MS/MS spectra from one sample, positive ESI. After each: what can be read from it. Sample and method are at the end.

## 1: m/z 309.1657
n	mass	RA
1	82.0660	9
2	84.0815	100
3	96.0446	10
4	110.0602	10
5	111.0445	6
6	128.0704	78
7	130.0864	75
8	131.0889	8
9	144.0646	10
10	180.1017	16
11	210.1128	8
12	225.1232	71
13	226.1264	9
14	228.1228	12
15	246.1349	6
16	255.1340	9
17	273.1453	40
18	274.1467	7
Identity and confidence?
[M+H]+ of C12H24N2O7; best candidate, uncertain: fructosyl-lysine, NC(CCCCNCC(=O)C(O)C(O)C(O)CO)C(=O)O. Confidence 0.63. Retention time: 14 s.
Possible structures for C12H24N2O7 [M+H]+ (probability): fructosyl-lysine, NC(CCCCNCC(=O)C(O)C(O)C(O)CO)C(=O)O (63%) | not listed (37%)
Fragment ions: 273.1453: C12H21N2O5+ loss of 2 H2O | 255.1340: C12H19N2O4+ loss of 3 H2O | 246.1349: C11H20NO5+ loss of CH5NO2 | 228.1228: C11H18NO4+ loss of CH7NO3 | 225.1232: C11H17N2O3+ loss of CH8O4 | 210.1128: C11H16NO3+ loss of CH9NO4 | 180.1017: C10H14NO2+ | 144.0646: C6H10NO3+ | 130.0864: C6H12NO2+ | 128.0704: C6H10NO2+ | 111.0445: C6H7O2+ | 110.0602: C6H8NO+ | 96.0446: C5H6NO+ | 84.0815: C5H10N+ | 82.0660: C5H8N+

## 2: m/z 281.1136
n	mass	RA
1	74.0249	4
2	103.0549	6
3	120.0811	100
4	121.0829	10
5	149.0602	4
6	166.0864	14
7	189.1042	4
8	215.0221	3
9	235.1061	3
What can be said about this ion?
[M+H]+ of C13H16N2O5; best candidate, uncertain: beta-aspartyl-phenylalanine, NC(CC(=O)NC(Cc1ccccc1)C(=O)O)C(=O)O. Confidence 0.54. Retention time: 66 s.
Possible structures for C13H16N2O5 [M+H]+ (probability): beta-aspartyl-phenylalanine, NC(CC(=O)NC(Cc1ccccc1)C(=O)O)C(=O)O (54%) | Asp-Phe, NC(CC(=O)O)C(=O)NC(Cc1ccccc1)C(=O)O (6%) | not listed (40%)
Fragment ions: 166.0864: C9H12NO2+ | 149.0602: C9H9O2+ | 120.0811: C8H10N+ | 103.0549: C8H7+ | 74.0249: C2H4NO2+

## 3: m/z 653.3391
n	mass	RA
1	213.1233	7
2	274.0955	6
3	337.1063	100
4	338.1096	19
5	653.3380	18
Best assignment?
Tentative composition C28H54NaO15+. Another ion of the same compound would help confirm this. Confidence 0.69. Retention time: 203 s.

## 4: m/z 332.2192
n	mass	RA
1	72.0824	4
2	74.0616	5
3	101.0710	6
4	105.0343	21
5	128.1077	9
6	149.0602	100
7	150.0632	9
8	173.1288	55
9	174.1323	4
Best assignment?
Tentative composition C20H30NO3+. Confidence 0.53. Retention time: 143 s.
Fragment ions: 149.0602: C9H9O2+ | 128.1077: C7H14NO+ | 105.0343: C7H5O+ | 74.0616: C3H8NO+ | 72.0824: C4H10N+

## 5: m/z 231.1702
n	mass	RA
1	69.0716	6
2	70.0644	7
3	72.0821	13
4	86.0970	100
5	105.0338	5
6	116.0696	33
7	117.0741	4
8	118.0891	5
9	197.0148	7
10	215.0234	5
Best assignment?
Tentatively H-Ile-Val-OH, CCC(C)C(N)C(=O)NC(C(=O)O)C(C)C or a related isomer (C11H22N2O3, [M+H]+). Confidence 0.58. Retention time: 56 s.
Possible structures for C11H22N2O3 [M+H]+ (probability): H-Ile-Val-OH, CCC(C)C(N)C(=O)NC(C(=O)O)C(C)C (11%) | Leucylvaline, CC(C)CC(N)C(=O)NC(C(=O)O)C(C)C (9%) | not listed (80%)
Fragment ions: 116.0696: C5H10NO2+ | 105.0338: C7H5O+ | 86.0970: C5H12N+ | 72.0821: C4H10N+ | 70.0644: C4H8N+ | 69.0716: C5H9+

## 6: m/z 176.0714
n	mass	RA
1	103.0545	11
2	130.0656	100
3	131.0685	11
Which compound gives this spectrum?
[M+H]+ of C10H9NO2; best candidate, uncertain: Indole-3-acetic acid, O=C(O)Cc1c[nH]c2ccccc12. A better scan would help confirm this. Confidence 0.59. Retention time: 206 s.
Possible structures for C10H9NO2 [M+H]+ (probability): Indole-3-acetic acid, O=C(O)Cc1c[nH]c2ccccc12 (59%) | not listed (41%)
Fragment ions: 130.0656: C9H8N+ loss of CH2O2 | 103.0545: C8H7+ loss of C2H3NO2

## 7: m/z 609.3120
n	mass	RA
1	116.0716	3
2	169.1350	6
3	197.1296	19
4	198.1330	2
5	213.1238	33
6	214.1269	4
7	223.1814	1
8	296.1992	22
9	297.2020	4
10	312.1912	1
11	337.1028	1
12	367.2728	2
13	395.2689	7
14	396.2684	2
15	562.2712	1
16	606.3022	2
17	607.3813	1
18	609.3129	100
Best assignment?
Tentative composition C26H50NaO14+. Another ion of the same compound would help confirm this. Confidence 0.67. Retention time: 197 s.
Fragment ions: 609.3129: C26H50NaO14+ (precursor) | 395.2689: C19H39O8+ | 367.2728: C18H39O7+ | 337.1028: C9H21O13+

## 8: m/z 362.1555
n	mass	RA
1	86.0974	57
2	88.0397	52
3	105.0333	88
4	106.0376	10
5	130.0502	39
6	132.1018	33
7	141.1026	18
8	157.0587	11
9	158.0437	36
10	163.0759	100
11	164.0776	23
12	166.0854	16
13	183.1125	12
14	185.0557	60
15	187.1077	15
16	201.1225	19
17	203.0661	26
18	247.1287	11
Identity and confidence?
Tentative composition C14H24N3O8+. Confidence 0.69. Retention time: 49 s.
Possible structures for C14H23N3O8 [M+H]+ (probability): Asp-Asp-Ile, CCC(C)C(NC(=O)C(CC(=O)O)NC(=O)C(N)CC(=O)O)C(=O)O (15%) | Asp-Asp-Leu, CC(C)CC(NC(=O)C(CC(=O)O)NC(=O)C(N)CC(=O)O)C(=O)O (13%) | not listed (72%)
Fragment ions: 247.1287: C10H19N2O5+ | 203.0661: C7H11N2O5+ | 201.1225: C9H17N2O3+ | 187.1077: C8H15N2O3+ | 185.0557: C7H9N2O4+ | 183.1125: C9H15N2O2+ | 163.0759: C10H11O2+ | 141.1026: C7H13N2O+ | 132.1018: C6H14NO2+ | 130.0502: C5H8NO3+ | 105.0333: C7H5O+ | 88.0397: C3H6NO2+ | 86.0974: C5H12N+

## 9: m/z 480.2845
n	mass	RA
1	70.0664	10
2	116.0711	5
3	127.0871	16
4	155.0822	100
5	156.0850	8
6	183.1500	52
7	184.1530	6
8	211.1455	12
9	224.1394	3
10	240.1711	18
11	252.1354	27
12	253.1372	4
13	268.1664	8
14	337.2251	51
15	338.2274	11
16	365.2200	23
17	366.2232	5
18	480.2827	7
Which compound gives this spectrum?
Tentatively CCC(C)C(NC(=O)C1CCCN1C(=O)CNC(=O)C1CCCN1)C(=O)N1CCCC1C(=O)O or a related isomer (C23H37N5O6, [M+H]+). Class: Polypeptides. Confidence 0.57. Retention time: 180 s.
Possible structures for C23H37N5O6 [M+H]+ (probability): CCC(C)C(NC(=O)C1CCCN1C(=O)CNC(=O)C1CCCN1)C(=O)N1CCCC1C(=O)O (57%) | CC(C)CC(NC(=O)C1CCCN1C(=O)CNC(=O)C1CCCN1)C(=O)N1CCCC1C(=O)O (in silico) (3%) | not listed (40%)
Fragment ions: 480.2827: C23H38N5O6+ (precursor) | 365.2200: C18H29N4O4+ | 337.2251: C17H29N4O3+ | 252.1354: C12H18N3O3+ | 211.1455: C11H19N2O2+ | 183.1500: C10H19N2O+ | 155.0822: C7H11N2O2+ | 127.0871: C6H11N2O+ | 116.0711: C5H10NO2+ | 70.0664: C4H8N+

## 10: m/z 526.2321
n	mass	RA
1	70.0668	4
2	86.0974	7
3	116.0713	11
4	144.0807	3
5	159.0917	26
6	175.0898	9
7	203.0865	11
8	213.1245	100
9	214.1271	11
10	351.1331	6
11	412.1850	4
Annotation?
C26H32N5O7+; most likely C26H31N5O7 as [M+H]+. No structure assigned. Class: Polypeptides. A better scan would help confirm this. Confidence 0.86. Retention time: 190 s.
Possible structures for C26H31N5O7 [M+H]+ (probability): CC(O)C(NC(=O)CN)C(=O)NC(Cc1c[nH]c2ccccc12)C(=O)NC(Cc1ccc(O)cc1)C(=O)O (in silico) (15%) | not listed (85%)
Fragment ions: 213.1245: C10H17N2O3+ | 203.0865: C16H11+ | 175.0898: C10H11N2O+ | 159.0917: C10H11N2+ | 116.0713: C5H10NO2+ | 86.0974: C5H12N+ | 70.0668: C4H8N+

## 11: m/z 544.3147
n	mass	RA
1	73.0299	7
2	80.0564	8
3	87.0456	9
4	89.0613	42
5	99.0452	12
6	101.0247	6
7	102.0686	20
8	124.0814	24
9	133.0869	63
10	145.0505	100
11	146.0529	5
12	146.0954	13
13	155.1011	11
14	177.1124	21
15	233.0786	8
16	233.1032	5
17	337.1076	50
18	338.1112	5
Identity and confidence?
Tentative composition C27H46NO10+. Another ion of the same compound would help confirm this. Confidence 0.59. Retention time: 249 s.
Fragment ions: 233.1032: C10H17O6+ | 177.1124: C8H17O4+ | 145.0505: C6H9O4+ | 133.0869: C6H13O3+ | 101.0247: C4H5O3+ | 99.0452: C5H7O2+ | 89.0613: C4H9O2+ | 87.0456: C4H7O2+ | 73.0299: C3H5O2+

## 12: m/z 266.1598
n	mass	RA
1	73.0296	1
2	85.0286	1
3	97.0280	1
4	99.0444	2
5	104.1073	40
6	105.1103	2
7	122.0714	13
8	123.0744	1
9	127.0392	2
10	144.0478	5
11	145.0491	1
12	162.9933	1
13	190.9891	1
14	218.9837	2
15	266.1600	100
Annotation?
Tentatively C[N+](C)(C)CCOC1OC(CO)C(O)C(O)C1O or a related isomer (C11H24NO6, [M]+). Confidence 0.52. Retention time: 14 s.
Possible structures for C11H24NO6 [M]+ (probability): C[N+](C)(C)CCOC1OC(CO)C(O)C(O)C1O (52%) | C[N+](C)(C)CCOCC1OC(O)C(O)C(O)C1O (7%) | C[N+](C)(C)CCOC1(CO)OC(CO)C(O)C1O (in silico) (3%) | not listed (38%)
Fragment ions: 266.1600: C11H24NO6+ (precursor) | 127.0392: C6H7O3+ | 104.1073: C5H14NO+ | 99.0444: C5H7O2+

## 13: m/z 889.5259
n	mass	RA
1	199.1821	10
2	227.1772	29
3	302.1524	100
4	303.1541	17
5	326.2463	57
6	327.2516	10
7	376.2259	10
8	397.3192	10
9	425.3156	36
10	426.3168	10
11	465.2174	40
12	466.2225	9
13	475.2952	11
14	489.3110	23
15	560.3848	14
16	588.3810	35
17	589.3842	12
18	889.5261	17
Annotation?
Tentatively CC(C)CC(N)C(=O)NC(CC(C)C)C(=O)NC(C(=O)NC(C(=O)NC(Cc1ccc(O)cc1)C(=O)N1CCCC1C(=O)NC(Cc1c[nH]c2ccccc12)C(=O)O)C(C)C)C(C)C or a related isomer (C47H68N8O9, [M+H]+). Confidence 0.67. Retention time: 266 s.
Possible structures for C47H68N8O9 [M+H]+ (probability): CC(C)CC(N)C(=O)NC(CC(C)C)C(=O)NC(C(=O)NC(C(=O)NC(Cc1ccc(O)cc1)C(=O)N1CCCC1C(=O)NC(Cc1c[nH]c2ccccc12)C(=O)O)C(C)C)C(C)C (67%) | not listed (33%)
Fragment ions: 889.5261: C47H69N8O9+ (precursor) | 227.1772: C12H23N2O2+ | 199.1821: C11H23N2O+

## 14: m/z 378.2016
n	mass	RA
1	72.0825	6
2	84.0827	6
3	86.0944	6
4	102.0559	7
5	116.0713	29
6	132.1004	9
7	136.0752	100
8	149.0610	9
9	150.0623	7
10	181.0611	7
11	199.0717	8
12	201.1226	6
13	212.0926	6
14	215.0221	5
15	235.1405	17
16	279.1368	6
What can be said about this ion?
[M+H]+ of C19H27N3O5; probably Tyr-Val-Pro, CC(C)C(NC(=O)C(N)Cc1ccc(O)cc1)C(=O)N1CCCC1C(=O)O or a near isomer. Confidence 0.73. Retention time: 94 s.
Possible structures for C19H27N3O5 [M+H]+ (probability): Tyr-Val-Pro, CC(C)C(NC(=O)C(N)Cc1ccc(O)cc1)C(=O)N1CCCC1C(=O)O (73%) | not listed (27%)
Fragment ions: 279.1368: C14H19N2O4+ loss of C5H9NO | 212.0926: C10H14NO4+ | 201.1226: C9H17N2O3+ | 199.0717: C8H11N2O4+ | 181.0611: C8H9N2O3+ | 149.0610: C9H9O2+ | 136.0752: C8H10NO+ | 116.0713: C5H10NO2+ | 102.0559: C4H8NO2+ | 84.0827: C5H10N+ | 72.0825: C4H10N+

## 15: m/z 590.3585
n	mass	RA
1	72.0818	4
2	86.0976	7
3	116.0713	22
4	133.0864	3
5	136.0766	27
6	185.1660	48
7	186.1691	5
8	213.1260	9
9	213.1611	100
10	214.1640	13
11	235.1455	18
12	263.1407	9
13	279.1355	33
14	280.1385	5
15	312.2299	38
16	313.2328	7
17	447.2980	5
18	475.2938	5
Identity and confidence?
Tentatively CC(C)CC(N)C(=O)NC(C(=O)NC(C(=O)NC(Cc1ccc(O)cc1)C(=O)N1CCCC1C(=O)O)C(C)C)C(C)C or a related isomer (C30H47N5O7, [M+H]+). Class: Polypeptides. Confidence 0.53. Retention time: 202 s.
Possible structures for C30H47N5O7 [M+H]+ (probability): CC(C)CC(N)C(=O)NC(C(=O)NC(C(=O)NC(Cc1ccc(O)cc1)C(=O)N1CCCC1C(=O)O)C(C)C)C(C)C (53%) | not listed (47%)
Fragment ions: 475.2938: C25H39N4O5+ | 447.2980: C24H39N4O4+ | 279.1355: C14H19N2O4+ | 263.1407: C14H19N2O3+ | 235.1455: C13H19N2O2+ | 213.1611: C11H21N2O2+ | 213.1260: C10H17N2O3+ | 185.1660: C10H21N2O+ | 136.0766: C8H10NO+ | 116.0713: C5H10NO2+ | 86.0976: C5H12N+

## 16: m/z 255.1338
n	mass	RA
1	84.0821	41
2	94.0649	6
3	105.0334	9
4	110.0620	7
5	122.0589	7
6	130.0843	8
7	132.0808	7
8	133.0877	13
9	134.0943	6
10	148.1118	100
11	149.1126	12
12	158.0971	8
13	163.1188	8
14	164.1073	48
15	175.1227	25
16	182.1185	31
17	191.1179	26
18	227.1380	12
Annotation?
C12H19N2O4+; most likely C12H18N2O4 as [M+H]+. No structure assigned. Confidence 0.82. Retention time: 42 s.
Possible structures for C12H18N2O4 [M+H]+ (probability): pyrraline, NC(CCCCn1c(C=O)ccc1CO)C(=O)O (30%) | not listed (70%)
Fragment ions: 227.1380: C11H19N2O3+ loss of CO | 191.1179: C11H15N2O+ loss of CH2O2 + H2O | 182.1185: C10H16NO2+ loss of C2H3NO2 | 175.1227: C11H15N2+ loss of CH4O4 | 164.1073: C10H14NO+ loss of C2H5NO3 | 158.0971: C11H12N+ loss of CH7NO4 | 148.1118: C10H14N+ | 133.0877: C6H13O3+ | 132.0808: C9H10N+ | 110.0620: C6H8NO+ | 105.0334: C7H5O+ | 94.0649: C6H8N+ | 84.0821: C5H10N+

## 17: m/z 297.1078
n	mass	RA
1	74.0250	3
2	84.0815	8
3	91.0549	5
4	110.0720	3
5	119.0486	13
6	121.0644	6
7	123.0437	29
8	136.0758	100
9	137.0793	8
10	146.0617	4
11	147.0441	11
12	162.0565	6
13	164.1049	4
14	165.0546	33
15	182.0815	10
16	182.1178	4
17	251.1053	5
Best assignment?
[M+H]+ of C13H16N2O6; best candidate, uncertain: NC(CC(=O)NC(Cc1ccc(O)cc1)C(=O)O)C(=O)O. Confidence 0.60. Retention time: 27 s.
Possible structures for C13H16N2O6 [M+H]+ (probability): NC(CC(=O)NC(Cc1ccc(O)cc1)C(=O)O)C(=O)O (60%) | Aspartyltyrosine, NC(CC(=O)O)C(=O)NC(Cc1ccc(O)cc1)C(=O)O (12%) | NC(CC(=O)OC(=O)C(N)Cc1ccc(O)cc1)C(=O)O (3%) | not listed (25%)
Fragment ions: 251.1053: C12H15N2O4+ loss of CH2O2 | 182.0815: C9H12NO3+ | 165.0546: C9H9O3+ | 162.0565: C9H8NO2+ | 147.0441: C9H7O2+ | 136.0758: C8H10NO+ | 123.0437: C7H7O2+ | 121.0644: C8H9O+ | 119.0486: C8H7O+ | 91.0549: C7H7+ | 84.0815: C5H10N+

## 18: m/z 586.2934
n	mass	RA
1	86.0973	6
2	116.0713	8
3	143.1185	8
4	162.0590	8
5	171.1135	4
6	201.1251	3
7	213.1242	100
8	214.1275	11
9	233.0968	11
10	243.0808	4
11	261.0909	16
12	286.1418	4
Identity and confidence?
Ion formula C26H44N5O8S+; adduct and structure open. A better scan would help confirm this. Confidence 0.95. Retention time: 182 s.
Fragment ions: 213.1242: C10H17N2O3+ | 162.0590: C6H12NO2S+ | 143.1185: C7H15N2O+ | 116.0713: C5H10NO2+ | 86.0973: C5H12N+

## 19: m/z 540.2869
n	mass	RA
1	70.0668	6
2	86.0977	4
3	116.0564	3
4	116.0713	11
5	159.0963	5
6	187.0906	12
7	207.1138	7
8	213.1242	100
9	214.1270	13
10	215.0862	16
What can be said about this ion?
Tentative composition C25H42N5O6S+. Confidence 0.80. Retention time: 192 s.
Fragment ions: 213.1242: C10H17N2O3+ | 207.1138: C11H15N2O2+ | 187.0906: C8H15N2OS+ | 159.0963: C7H15N2S+ | 116.0713: C5H10NO2+ | 86.0977: C5H12N+ | 70.0668: C4H8N+

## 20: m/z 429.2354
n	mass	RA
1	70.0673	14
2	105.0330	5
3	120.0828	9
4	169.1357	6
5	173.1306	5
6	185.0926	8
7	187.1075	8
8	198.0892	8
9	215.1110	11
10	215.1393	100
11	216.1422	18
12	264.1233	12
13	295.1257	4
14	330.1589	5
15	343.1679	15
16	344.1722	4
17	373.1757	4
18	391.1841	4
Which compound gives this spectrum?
C19H33N4O7+; most likely C19H32N4O7 as [M+H]+. No structure assigned. A better scan would help confirm this. Confidence 0.93. Retention time: 100 s.
Possible structures for C19H32N4O7 [M+H]+ (probability): CC(C)C(N)C(=O)NC(CC(=O)O)C(=O)N1CCCC1C(=O)NC(C(=O)O)C(C)C (in silico) (15%) | not listed (85%)
Fragment ions: 373.1757: C15H25N4O7+ loss of C4H8 | 330.1589: C15H24NO7+ loss of C4H9N3 | 295.1257: C9H19N4O7+ | 215.1393: C10H19N2O3+ | 198.0892: C8H12N3O3+ | 187.1075: C8H15N2O3+ | 185.0926: C8H13N2O3+ | 173.1306: C8H17N2O2+ | 169.1357: C9H17N2O+ | 120.0828: C8H10N+ | 70.0673: C4H8N+

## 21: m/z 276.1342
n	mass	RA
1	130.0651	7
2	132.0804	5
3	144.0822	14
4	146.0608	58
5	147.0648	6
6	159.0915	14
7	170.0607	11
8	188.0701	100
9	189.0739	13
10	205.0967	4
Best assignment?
[M+H]+ of C14H17N3O3; probably Alanyl-tryptophan, CC(N)C(=O)NC(Cc1c[nH]c2ccccc12)C(=O)O or a near isomer. Class: Carboxylic acids and derivatives. Confidence 0.71. Retention time: 101 s.
Possible structures for C14H17N3O3 [M+H]+ (probability): Alanyl-tryptophan, CC(N)C(=O)NC(Cc1c[nH]c2ccccc12)C(=O)O (71%) | not listed (29%)
Fragment ions: 205.0967: C11H13N2O2+ loss of C3H5NO | 188.0701: C11H10NO2+ loss of C3H8N2O | 170.0607: C11H8NO+ | 159.0915: C10H11N2+ | 146.0608: C9H8NO+ | 144.0822: C10H10N+ | 132.0804: C9H10N+ | 130.0651: C9H8N+

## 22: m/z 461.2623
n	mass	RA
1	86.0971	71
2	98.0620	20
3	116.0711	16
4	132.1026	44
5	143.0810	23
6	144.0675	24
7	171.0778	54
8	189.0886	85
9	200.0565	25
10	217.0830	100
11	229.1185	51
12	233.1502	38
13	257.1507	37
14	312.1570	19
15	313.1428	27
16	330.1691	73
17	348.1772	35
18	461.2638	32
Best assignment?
C20H37N4O8+; most likely C20H36N4O8 as [M+H]+. No structure assigned. A better scan would help confirm this. Confidence 0.90. Retention time: 155 s.
Fragment ions: 461.2638: C20H37N4O8+ (precursor) | 348.1772: C14H26N3O7+ | 312.1570: C14H22N3O5+ | 257.1507: C12H21N2O4+ | 233.1502: C10H21N2O4+ | 217.0830: C8H13N2O5+ | 200.0565: C8H10NO5+ | 189.0886: C7H13N2O4+ | 171.0778: C7H11N2O3+ | 144.0675: C6H10NO3+ | 143.0810: C6H11N2O2+ | 132.1026: C6H14NO2+ | 116.0711: C5H10NO2+ | 98.0620: C5H8NO+ | 86.0971: C5H12N+

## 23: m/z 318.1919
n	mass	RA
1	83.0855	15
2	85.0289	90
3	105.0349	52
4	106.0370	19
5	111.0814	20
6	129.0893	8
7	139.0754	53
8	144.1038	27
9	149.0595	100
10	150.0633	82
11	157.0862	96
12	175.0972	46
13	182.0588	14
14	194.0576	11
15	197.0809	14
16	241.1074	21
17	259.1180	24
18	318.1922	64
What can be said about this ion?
Tentatively the lipid CAR 8:1;O2 (C15H27NO6, [M+H]+). Confidence 0.66. Retention time: 152 s.
Fragment ions: 318.1922: C15H28NO6+ (precursor) | 259.1180: C12H19O6+ loss of C3H9N | 241.1074: C12H17O5+ loss of C3H11NO | 175.0972: C8H15O4+ | 157.0862: C8H13O3+ | 149.0595: C9H9O2+ | 144.1038: C7H14NO2+ | 139.0754: C8H11O2+ | 111.0814: C7H11O+ | 105.0349: C7H5O+ | 85.0289: C4H5O2+ | 83.0855: C6H11+

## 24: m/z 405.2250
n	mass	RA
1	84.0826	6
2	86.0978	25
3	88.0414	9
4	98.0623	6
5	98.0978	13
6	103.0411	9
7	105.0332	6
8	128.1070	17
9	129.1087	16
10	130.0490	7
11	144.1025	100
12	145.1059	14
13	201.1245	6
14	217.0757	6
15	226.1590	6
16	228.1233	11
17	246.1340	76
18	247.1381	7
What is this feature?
C18H33N2O8+; most likely C18H32N2O8 as [M+H]+. No structure assigned. Class: Carboxylic acids and derivatives. Confidence 0.78. Retention time: 185 s.
Fragment ions: 246.1340: C11H20NO5+ | 228.1233: C11H18NO4+ | 226.1590: C16H20N+ | 217.0757: C15H9N2+ | 201.1245: C9H17N2O3+ | 144.1025: C7H14NO2+ | 130.0490: C5H8NO3+ | 128.1070: C7H14NO+ | 105.0332: C7H5O+ | 103.0411: C4H7O3+ | 98.0978: C6H12N+ | 98.0623: C5H8NO+ | 88.0414: C3H6NO2+ | 86.0978: C5H12N+ | 84.0826: C5H10N+

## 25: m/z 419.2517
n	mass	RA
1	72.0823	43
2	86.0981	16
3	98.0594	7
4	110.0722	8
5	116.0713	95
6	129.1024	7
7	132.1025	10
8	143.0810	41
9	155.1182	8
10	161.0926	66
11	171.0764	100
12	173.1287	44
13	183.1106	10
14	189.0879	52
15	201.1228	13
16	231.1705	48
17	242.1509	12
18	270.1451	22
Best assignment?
Tentatively CC(C)CC(NC(=O)C(NC(=O)C(NC(=O)C(N)CO)C(C)O)C(C)C)C(=O)O or a related isomer (C18H34N4O7, [M+H]+). Class: Carboxylic acids and derivatives. Confidence 0.51. Retention time: 154 s.
Possible structures for C18H34N4O7 [M+H]+ (probability): CC(C)CC(NC(=O)C(NC(=O)C(NC(=O)C(N)CO)C(C)O)C(C)C)C(=O)O (22%) | CCC(C)C(NC(=O)C(NC(=O)C(NC(=O)C(N)CO)C(C)O)C(C)C)C(=O)O (in silico) (4%) | not listed (74%)
Fragment ions: 270.1451: C12H20N3O4+ | 242.1509: C11H20N3O3+ | 231.1705: C11H23N2O3+ | 201.1228: C9H17N2O3+ | 189.0879: C7H13N2O4+ | 183.1106: C4H15N4O4+ | 173.1287: C8H17N2O2+ | 171.0764: C7H11N2O3+ | 161.0926: C6H13N2O3+ | 155.1182: C8H15N2O+ | 143.0810: C6H11N2O2+ | 132.1025: C6H14NO2+ | 129.1024: C6H13N2O+ | 116.0713: C5H10NO2+ | 110.0722: C5H8N3+ | 86.0981: C5H12N+ | 72.0823: C4H10N+

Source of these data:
Source: Homo sapiens
Mass spectrometer: maXis
Preparation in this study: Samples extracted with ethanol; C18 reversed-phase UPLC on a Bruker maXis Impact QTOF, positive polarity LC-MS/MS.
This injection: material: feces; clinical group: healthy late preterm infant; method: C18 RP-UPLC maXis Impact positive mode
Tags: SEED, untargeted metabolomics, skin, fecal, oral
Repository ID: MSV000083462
